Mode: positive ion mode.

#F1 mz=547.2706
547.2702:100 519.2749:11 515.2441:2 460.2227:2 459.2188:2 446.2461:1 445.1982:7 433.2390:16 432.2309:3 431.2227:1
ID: Precursor loses CO to 519.2749, CH4O to 515.2441. Formula: undetermined. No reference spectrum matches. Retention time: 732 s.

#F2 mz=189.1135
189.1136:100[precursor] 172.0869:21[C10H10N3+ (loss of NH3)] 149.0710:3 148.0869:10[C8H10N3+ (loss of C2H3N)] 147.0917:3[C9H11N2+ (loss of CH2N2)] 136.9599:5 120.9650:5 119.9572:3 118.9493:5 107.0605:3[C6H7N2+ (loss of C4H6N2)]
ID: The ion is C10H13N4+. A better scan would help confirm this. (p = 0.91). Retention time: 784 s.

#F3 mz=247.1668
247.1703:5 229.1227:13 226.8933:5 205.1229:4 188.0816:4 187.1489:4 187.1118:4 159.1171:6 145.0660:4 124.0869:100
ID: Possibly a dimer of the ion at 124.0869. Small ions: 124.0869 C6H10N3+. Formula: undetermined. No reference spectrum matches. Retention time: 786 s.

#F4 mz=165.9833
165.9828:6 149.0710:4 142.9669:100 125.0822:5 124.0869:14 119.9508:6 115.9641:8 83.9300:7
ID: Reads as inorganic or metal-containing ion. A better scan would help confirm this. (p = 0.78). Retention time: 787 s.

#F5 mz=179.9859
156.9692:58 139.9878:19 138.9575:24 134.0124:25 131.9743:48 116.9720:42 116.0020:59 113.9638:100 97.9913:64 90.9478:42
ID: Reads as inorganic or metal-containing ion. (p = 0.80). Retention time: 787 s.

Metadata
Source given for the study: environmental samples
Acquired on: Q Exactive
Study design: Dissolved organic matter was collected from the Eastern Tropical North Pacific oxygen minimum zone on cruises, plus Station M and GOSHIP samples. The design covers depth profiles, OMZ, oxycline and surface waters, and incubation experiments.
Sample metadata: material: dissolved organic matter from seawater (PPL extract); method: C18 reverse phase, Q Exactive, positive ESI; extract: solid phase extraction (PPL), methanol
Project: Lab ETNP 2017 and 2018
Accession: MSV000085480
